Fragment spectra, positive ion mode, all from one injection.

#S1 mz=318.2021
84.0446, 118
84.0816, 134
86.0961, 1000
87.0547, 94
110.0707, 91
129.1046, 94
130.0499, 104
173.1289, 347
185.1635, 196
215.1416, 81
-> Ion C14H28N3O5+, likely [M+H]+ of C14H27N3O5; structure open. (p = 0.86). Observed at 1.3 min.
Possible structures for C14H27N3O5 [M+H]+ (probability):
0.07 Val-Leu-Ser, CC(C)CC(NC(=O)C(N)C(C)C)C(=O)NC(CO)C(=O)O
0.04 Leu-Ser-Val, CC(C)CC(N)C(=O)NC(CO)C(=O)NC(C(=O)O)C(C)C
0.04 Ser-Leu-Val, CC(C)CC(NC(=O)C(N)CO)C(=O)NC(C(=O)O)C(C)C
0.03 Val-Ile-Ser, CCC(C)C(NC(=O)C(N)C(C)C)C(=O)NC(CO)C(=O)O
0.82 not listed
Peak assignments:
84.0446 C4H6NO+
84.0816 C5H10N+
86.0961 C5H12N+
87.0547 C3H7N2O+
110.0707 C5H8N3+
130.0499 C5H8NO3+
173.1289 C8H17N2O2+
185.1635 C10H21N2O+

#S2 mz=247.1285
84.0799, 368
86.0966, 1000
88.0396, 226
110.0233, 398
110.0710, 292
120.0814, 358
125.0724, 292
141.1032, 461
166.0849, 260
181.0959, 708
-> Likely aspartylleucine, CC(C)CC(NC(=O)C(N)CC(=O)O)C(=O)O or a close isomer (C10H18N2O5, [M+H]+). Class: Carboxylic acids and derivatives. (p = 0.76). Observed at 1.3 min.
Possible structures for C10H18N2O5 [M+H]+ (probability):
0.35 aspartylleucine, CC(C)CC(NC(=O)C(N)CC(=O)O)C(=O)O
0.04 Asp-Ile, CCC(C)C(NC(=O)C(N)CC(=O)O)C(=O)O
0.61 not listed
Peak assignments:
84.0799 C5H10N+
86.0966 C5H12N+
88.0396 C3H6NO2+
110.0233 C5H4NO2+
120.0814 C8H10N+
181.0959 C9H13N2O2+

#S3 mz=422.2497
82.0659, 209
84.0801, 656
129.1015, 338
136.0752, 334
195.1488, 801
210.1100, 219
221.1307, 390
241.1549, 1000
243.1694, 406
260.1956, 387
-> Ion C18H36N3O8+, likely [M+H]+ of C18H35N3O8; structure open. This scan alone may not settle the call. (p = 0.75). Observed at 1.3 min.
Peak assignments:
82.0659 C5H8N+
84.0801 C5H10N+
129.1015 C6H13N2O+
136.0752 C8H10NO+
195.1488 C11H19N2O+
241.1549 C12H21N2O3+
243.1694 C12H23N2O3+
260.1956 C12H26N3O3+

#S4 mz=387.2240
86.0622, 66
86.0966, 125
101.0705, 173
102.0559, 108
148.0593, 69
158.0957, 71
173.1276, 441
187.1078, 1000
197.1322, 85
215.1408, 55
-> Tentative composition C17H31N4O6+. (p = 0.67). Observed at 1.4 min.
Peak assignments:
86.0966 C5H12N+
101.0705 C4H9N2O+
158.0957 C11H12N+
173.1276 C8H17N2O2+
187.1078 C8H15N2O3+
197.1322 C15H17+

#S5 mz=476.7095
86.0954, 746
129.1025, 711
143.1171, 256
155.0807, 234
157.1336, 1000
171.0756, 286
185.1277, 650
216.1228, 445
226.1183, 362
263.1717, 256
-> Small ions: 171.0756 C7H11N2O3+, 157.1336 C8H17N2O+, 129.1025 C6H13N2O+, 86.0954 C5H12N+. Observed at 1.4 min.

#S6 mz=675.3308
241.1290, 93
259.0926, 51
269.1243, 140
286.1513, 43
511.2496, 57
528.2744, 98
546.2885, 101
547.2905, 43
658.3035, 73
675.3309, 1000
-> Tentative composition C27H47N8O12+. (p = 0.52). Observed at 1.4 min.
Peak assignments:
286.1513 C11H20N5O4+
546.2885 C22H40N7O9+
658.3035 C27H44N7O12+
675.3309 C27H47N8O12+ (precursor)

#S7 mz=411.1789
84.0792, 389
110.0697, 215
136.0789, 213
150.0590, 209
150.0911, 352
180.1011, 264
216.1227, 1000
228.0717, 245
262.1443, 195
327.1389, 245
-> Ion C16H31N2O8S+, likely [M+H]+ of C16H30N2O8S; structure open. This scan alone may not settle the call. (p = 0.77). Observed at 1.4 min.
Possible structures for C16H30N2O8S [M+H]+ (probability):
0.07 CSCCC(NC(=O)C(NCC(=O)C(O)C(O)C(O)CO)C(C)C)C(=O)O (in silico)
0.03 CSCCC(NC(=O)C(NCC1(O)OCC(O)C(O)C1O)C(C)C)C(=O)O (in silico)
0.90 not listed
Peak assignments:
136.0789 C5H14NOS+
150.0590 C5H12NO2S+
150.0911 C9H12NO+
180.1011 C10H14NO2+
216.1227 C10H18NO4+
228.0717 C6H14NO8+
262.1443 C15H20NO3+

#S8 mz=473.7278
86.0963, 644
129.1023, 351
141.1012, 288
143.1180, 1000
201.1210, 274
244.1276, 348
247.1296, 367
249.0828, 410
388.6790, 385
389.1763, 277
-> Small ions: 143.1180 C7H15N2O+, 129.1023 C6H13N2O+, 86.0963 C5H12N+. Observed at 1.4 min.

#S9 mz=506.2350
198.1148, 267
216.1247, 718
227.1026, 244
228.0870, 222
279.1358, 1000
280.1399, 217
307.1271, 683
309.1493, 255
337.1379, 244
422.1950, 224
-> Ion C21H36N3O11+, likely [M+H]+ of C21H35N3O11; structure open. (p = 0.74). Observed at 1.4 min.
Possible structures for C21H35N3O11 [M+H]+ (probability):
0.13 CC(C)C(NCC(=O)C(O)C(O)C(O)CO)C(=O)NC(CCC(=O)O)C(=O)N1CCCC1C(=O)O (in silico)
0.87 not listed
Peak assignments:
198.1148 C13H14N2+•
216.1247 C13H16N2O+•
227.1026 C10H15N2O4+
228.0870 C10H14NO5+
309.1493 C20H21O3+

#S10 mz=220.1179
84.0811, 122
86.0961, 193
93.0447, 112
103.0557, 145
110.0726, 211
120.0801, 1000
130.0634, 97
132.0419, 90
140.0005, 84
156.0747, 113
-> Tentative composition C9H18NO5+. Class: Carboxylic acids and derivatives. (p = 0.84). Observed at 1.4 min.
Possible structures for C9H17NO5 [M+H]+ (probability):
0.07 pantothenic acid, CC(C)(CO)C(O)C(=O)NCCC(=O)O
0.03 Hyacinthacine c4, CC1C(O)C(O)C2C(O)C(O)C(CO)N12
0.90 not listed
Peak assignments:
84.0811 C5H10N+
86.0961 C5H12N+
120.0801 C8H10N+

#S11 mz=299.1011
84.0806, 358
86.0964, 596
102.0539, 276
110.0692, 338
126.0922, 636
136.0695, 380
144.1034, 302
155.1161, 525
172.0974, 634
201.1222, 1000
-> Small ions: 172.0974 C8H14NO3+, 102.0539 C4H8NO2+, 86.0964 C5H12N+, 84.0806 C5H10N+. Observed at 1.4 min.

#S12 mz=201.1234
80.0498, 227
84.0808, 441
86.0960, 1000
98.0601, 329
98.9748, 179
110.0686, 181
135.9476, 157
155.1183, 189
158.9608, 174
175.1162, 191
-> Ion C9H17N2O3+, likely [M+H]+ of C9H16N2O3; structure open. Observed at 1.5 min.

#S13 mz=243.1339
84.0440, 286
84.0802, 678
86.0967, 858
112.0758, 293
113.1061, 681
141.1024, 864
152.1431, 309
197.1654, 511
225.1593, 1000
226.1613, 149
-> Ion C11H19N2O4+, likely [M+H]+ of C11H18N2O4; structure open. (p = 0.89). Observed at 1.5 min.
Peak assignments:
84.0440 C4H6NO+
84.0802 C5H10N+
86.0967 C5H12N+
112.0758 C6H10NO+
141.1024 C7H13N2O+
152.1431 C10H18N+

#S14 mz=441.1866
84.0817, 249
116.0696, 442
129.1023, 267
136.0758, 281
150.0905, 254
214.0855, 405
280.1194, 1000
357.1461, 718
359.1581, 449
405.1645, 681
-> Ion C20H29N2O9+, likely [M+H]+ of C20H28N2O9; structure open. This scan alone may not settle the call. (p = 0.89). Observed at 1.5 min.
Possible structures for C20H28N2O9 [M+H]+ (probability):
0.06 O=C(CNC(Cc1ccc(O)cc1)C(=O)N1CCCC1C(=O)O)C(O)C(O)C(O)CO (in silico)
0.05 O=C(O)C1CCCN1C(=O)C(Cc1ccc(O)cc1)NCC1(O)OC(CO)C(O)C1O (in silico)
0.89 not listed
Peak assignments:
116.0696 C5H10NO2+
129.1023 C6H13N2O+
136.0758 C8H10NO+
150.0905 C9H12NO+
214.0855 C13H12NO2+
280.1194 C17H16N2O2+•
357.1461 C19H21N2O5+
359.1581 C19H23N2O5+
405.1645 C20H25N2O7+

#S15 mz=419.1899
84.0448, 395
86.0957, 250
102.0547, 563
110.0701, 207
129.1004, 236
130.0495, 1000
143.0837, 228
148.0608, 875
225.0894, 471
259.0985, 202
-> Small ions: 130.0495 C5H8NO3+, 102.0547 C4H8NO2+, 86.0957 C5H12N+, 84.0448 C4H6NO+. Observed at 1.5 min.

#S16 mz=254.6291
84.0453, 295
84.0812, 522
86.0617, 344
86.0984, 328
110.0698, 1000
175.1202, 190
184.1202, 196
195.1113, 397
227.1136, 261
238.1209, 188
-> Unknown. Observed at 1.5 min.

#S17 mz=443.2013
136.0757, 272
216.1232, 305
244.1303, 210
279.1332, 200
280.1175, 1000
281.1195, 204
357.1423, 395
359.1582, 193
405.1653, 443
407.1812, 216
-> Tentative composition C20H31N2O9+. (p = 0.72). Observed at 1.5 min.
Possible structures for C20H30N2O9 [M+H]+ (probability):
0.06 CC(C)C(NC(=O)C(Cc1ccc(O)cc1)NCC(=O)C(O)C(O)C(O)CO)C(=O)O (in silico)
0.05 CC(C)C(NC(=O)C(Cc1ccc(O)cc1)NCC1(O)OC(CO)C(O)C1O)C(=O)O (in silico)
0.89 not listed
Peak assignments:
136.0757 C8H10NO+
216.1232 C10H18NO4+
279.1332 C14H19N2O4+
280.1175 C14H18NO5+
357.1423 C19H21N2O5+
359.1582 C19H23N2O5+
407.1812 C20H27N2O7+

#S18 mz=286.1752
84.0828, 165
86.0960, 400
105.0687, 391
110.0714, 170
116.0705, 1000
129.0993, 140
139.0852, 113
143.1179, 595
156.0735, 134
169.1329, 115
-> Ion C13H24N3O4+, likely [M+H]+ of C13H23N3O4; structure open. (p = 0.76). Observed at 1.5 min.
Possible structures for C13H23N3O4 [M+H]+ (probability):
0.23 CC(C)CC(N)C(=O)NCC(=O)N1CCCC1C(=O)O
0.11 Gly-Leu-Pro, CC(C)CC(NC(=O)CN)C(=O)N1CCCC1C(=O)O
0.10 Ile-Gly-Pro, CCC(C)C(N)C(=O)NCC(=O)N1CCCC1C(=O)O
0.06 Gly-Ile-Pro, CCC(C)C(NC(=O)CN)C(=O)N1CCCC1C(=O)O
0.05 Ala-Val-Pro, CC(N)C(=O)NC(C(=O)N1CCCC1C(=O)O)C(C)C
0.45 not listed
Peak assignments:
86.0960 C5H12N+
110.0714 C5H8N3+
116.0705 C5H10NO2+
143.1179 C7H15N2O+
169.1329 C9H17N2O+

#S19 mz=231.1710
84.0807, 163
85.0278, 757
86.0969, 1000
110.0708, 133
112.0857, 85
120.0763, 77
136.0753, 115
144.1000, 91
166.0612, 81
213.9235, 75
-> Ion C11H23N2O3+, likely [M+H]+ of C11H22N2O3; structure open. (p = 0.72). Observed at 1.6 min.
Peak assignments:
84.0807 C5H10N+
85.0278 C4H5O2+
86.0969 C5H12N+
136.0753 C8H10NO+

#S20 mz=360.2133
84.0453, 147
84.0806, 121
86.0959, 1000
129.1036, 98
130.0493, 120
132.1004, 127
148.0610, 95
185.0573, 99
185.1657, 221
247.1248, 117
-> Ion C16H30N3O6+, likely [M+H]+ of C16H29N3O6; structure open. (p = 0.78). Observed at 1.6 min.
Possible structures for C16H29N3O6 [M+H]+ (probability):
0.11 Ile-Val-Glu, CCC(C)C(N)C(=O)NC(C(=O)NC(CCC(=O)O)C(=O)O)C(C)C
0.08 Leu-Val-Glu, CC(C)CC(N)C(=O)NC(C(=O)NC(CCC(=O)O)C(=O)O)C(C)C
0.06 Leu-Asp-Leu, CC(C)CC(N)C(=O)NC(CC(=O)O)C(=O)NC(CC(C)C)C(=O)O
0.06 Val-Ile-Glu, CCC(C)C(NC(=O)C(N)C(C)C)C(=O)NC(CCC(=O)O)C(=O)O
0.69 not listed
Peak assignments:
84.0806 C5H10N+
86.0959 C5H12N+
130.0493 C5H8NO3+
148.0610 C5H10NO4+
185.1657 C10H21N2O+

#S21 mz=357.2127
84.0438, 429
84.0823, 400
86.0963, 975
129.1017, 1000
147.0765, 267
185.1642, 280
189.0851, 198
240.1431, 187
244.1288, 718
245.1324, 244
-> [M+H]+ of C16H28N4O5; a weak lead is Ile-Pro-Gln, CCC(C)C(N)C(=O)N1CCCC1C(=O)NC(CCC(N)=O)C(=O)O or something close to it. This scan alone may not settle the call. (p = 0.52). Observed at 1.6 min.
Possible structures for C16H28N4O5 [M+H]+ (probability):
0.31 Ile-Pro-Gln, CCC(C)C(N)C(=O)N1CCCC1C(=O)NC(CCC(N)=O)C(=O)O
0.16 Leu-Pro-Gln, CC(C)CC(N)C(=O)N1CCCC1C(=O)NC(CCC(N)=O)C(=O)O
0.53 not listed
Peak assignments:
84.0438 C4H6NO+
86.0963 C5H12N+
129.1017 C6H13N2O+
147.0765 C5H11N2O3+
185.1642 C10H21N2O+
244.1288 C10H18N3O4+

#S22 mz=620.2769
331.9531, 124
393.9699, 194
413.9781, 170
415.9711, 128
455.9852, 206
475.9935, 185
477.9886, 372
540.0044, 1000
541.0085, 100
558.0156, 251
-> The ion is C25H42N5O13+. This scan alone may not settle the call. Much of the strong signal is not assigned to this ion. Observed at 1.6 min.

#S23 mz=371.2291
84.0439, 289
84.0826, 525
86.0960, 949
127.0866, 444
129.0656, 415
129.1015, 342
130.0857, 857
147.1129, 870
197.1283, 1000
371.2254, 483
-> Tentative composition C17H31N4O5+. (p = 0.73). Observed at 1.6 min.
Peak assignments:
84.0439 C4H6NO+
86.0960 C5H12N+
127.0866 C6H11N2O+
129.0656 C5H9N2O2+
129.1015 C6H13N2O+
130.0857 C6H12NO2+
147.1129 C6H15N2O2+
197.1283 C10H17N2O2+
371.2254 C17H31N4O5+ (precursor)

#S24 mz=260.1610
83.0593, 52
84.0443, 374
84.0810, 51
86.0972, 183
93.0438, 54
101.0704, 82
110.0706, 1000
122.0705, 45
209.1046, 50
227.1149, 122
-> Ion C11H22N3O4+, likely [M+H]+ of C11H21N3O4; structure open. (p = 0.81). Observed at 1.6 min.
Peak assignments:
83.0593 C4H7N2+
84.0443 C4H6NO+
84.0810 C5H10N+
86.0972 C5H12N+
93.0438 C5H5N2+
101.0704 C4H9N2O+
110.0706 C5H8N3+
122.0705 C6H8N3+
227.1149 C11H17NO4+•

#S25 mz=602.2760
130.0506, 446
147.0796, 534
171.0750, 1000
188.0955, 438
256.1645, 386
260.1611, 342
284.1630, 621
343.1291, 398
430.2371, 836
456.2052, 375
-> Ion C24H40N7O11+, likely [M+H]+ of C24H39N7O11; structure open. Class: Carboxylic acids and derivatives. This scan alone may not settle the call. (p = 0.90). Observed at 1.6 min.
Peak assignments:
130.0506 C5H8NO3+
147.0796 C10H11O+
171.0750 C5H9N5O2+•
256.1645 C12H22N3O3+
456.2052 C14H30N7O10+

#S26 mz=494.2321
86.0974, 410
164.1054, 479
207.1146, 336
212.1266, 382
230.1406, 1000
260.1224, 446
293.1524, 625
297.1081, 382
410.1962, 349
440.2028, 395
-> Tentative composition C20H36N3O11+. This scan alone may not settle the call. (p = 0.71). Observed at 1.6 min.
Peak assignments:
212.1266 C11H18NO3+
230.1406 C14H18N2O+•
260.1224 C10H18N3O5+
440.2028 C20H30N3O8+

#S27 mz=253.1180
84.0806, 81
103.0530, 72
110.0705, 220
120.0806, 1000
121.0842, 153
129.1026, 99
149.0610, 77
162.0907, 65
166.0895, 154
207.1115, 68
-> [M+H]+ of C12H16N2O4; a weak lead is Ser-phe, NC(CO)C(=O)NC(Cc1ccccc1)C(=O)O or something close to it. (p = 0.63). Observed at 1.7 min.
Possible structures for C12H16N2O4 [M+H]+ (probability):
0.63 Ser-phe, NC(CO)C(=O)NC(Cc1ccccc1)C(=O)O
0.37 not listed
Peak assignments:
84.0806 C5H10N+
120.0806 C8H10N+
129.1026 C6H13N2O+
162.0907 C10H12NO+
207.1115 C11H15N2O2+

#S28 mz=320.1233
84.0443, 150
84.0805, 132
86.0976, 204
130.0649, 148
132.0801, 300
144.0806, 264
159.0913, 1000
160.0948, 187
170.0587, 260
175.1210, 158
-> Likely Tryptophyl-Aspartate, NC(Cc1c[nH]c2ccccc12)C(=O)NC(CC(=O)O)C(=O)O or a close isomer (C15H17N3O5, [M+H]+). (p = 0.72). Observed at 1.7 min.
Possible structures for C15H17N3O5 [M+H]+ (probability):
0.72 Tryptophyl-Aspartate, NC(Cc1c[nH]c2ccccc12)C(=O)NC(CC(=O)O)C(=O)O
0.28 not listed
Peak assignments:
84.0443 C4H6NO+
84.0805 C5H10N+
130.0649 C9H8N+
132.0801 C9H10N+
144.0806 C10H10N+
159.0913 C10H11N2+

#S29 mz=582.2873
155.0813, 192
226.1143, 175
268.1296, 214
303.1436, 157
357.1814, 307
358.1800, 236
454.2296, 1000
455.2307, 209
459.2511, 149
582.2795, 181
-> Tentative composition C25H40N7O9+. This scan alone may not settle the call. (p = 0.63). Observed at 1.7 min.
Peak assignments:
155.0813 C7H11N2O2+
226.1143 C5H16N5O5+
357.1814 C20H25N2O4+
454.2296 C20H32N5O7+

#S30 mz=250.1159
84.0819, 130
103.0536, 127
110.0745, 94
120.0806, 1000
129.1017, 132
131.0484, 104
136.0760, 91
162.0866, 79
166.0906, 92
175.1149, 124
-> Tentative composition C10H17N3NaO3+. This ion alone may not settle the call. (p = 0.61). Observed at 1.7 min.
Peak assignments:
103.0536 C8H7+
120.0806 C8H10N+
129.1017 C6H13N2O+
131.0484 C9H7O+
136.0760 C8H10NO+
162.0866 C5H12N3O3+

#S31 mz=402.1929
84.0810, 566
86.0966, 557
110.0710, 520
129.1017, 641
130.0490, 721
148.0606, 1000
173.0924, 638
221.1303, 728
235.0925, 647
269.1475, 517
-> Small ions: 130.0490 C5H8NO3+, 110.0710 C5H8N3+, 86.0966 C5H12N+, 84.0810 C5H10N+. Observed at 1.7 min.

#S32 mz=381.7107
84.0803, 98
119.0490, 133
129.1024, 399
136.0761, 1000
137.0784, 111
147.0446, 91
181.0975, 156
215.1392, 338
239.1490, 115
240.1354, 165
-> Small ions: 136.0761 C8H10NO+, 129.1024 C6H13N2O+, 84.0803 C5H10N+. Observed at 1.7 min.

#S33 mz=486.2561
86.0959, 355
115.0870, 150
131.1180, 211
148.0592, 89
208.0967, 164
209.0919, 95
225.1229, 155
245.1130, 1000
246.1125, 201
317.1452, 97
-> Tentative composition C21H36N5O8+. (p = 0.56). Observed at 1.7 min.
Peak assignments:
86.0959 C5H12N+
115.0870 C5H11N2O+
131.1180 C6H15N2O+
208.0967 C11H14NO3+
209.0919 C10H13N2O3+
225.1229 C11H17N2O3+
245.1130 C10H17N2O5+
246.1125 C14H16NO3+
317.1452 C12H21N4O6+

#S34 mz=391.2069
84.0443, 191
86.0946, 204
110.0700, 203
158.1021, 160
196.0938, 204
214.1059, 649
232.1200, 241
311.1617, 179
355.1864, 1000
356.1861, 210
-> Ion C17H31N2O8+, likely [M+H]+ of C17H30N2O8; structure open. This scan alone may not settle the call. (p = 0.76). Observed at 1.7 min.
Peak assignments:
84.0443 C4H6NO+
214.1059 C10H16NO4+
355.1864 C17H27N2O6+

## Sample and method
Source: Clostridium symbiosum
Instrument: maXis
Material: bacterial culture
Strain: Clostridium symbiosum WAL_14673
Time: 72 h anaerobic incubation
Extract: methanol
Medium: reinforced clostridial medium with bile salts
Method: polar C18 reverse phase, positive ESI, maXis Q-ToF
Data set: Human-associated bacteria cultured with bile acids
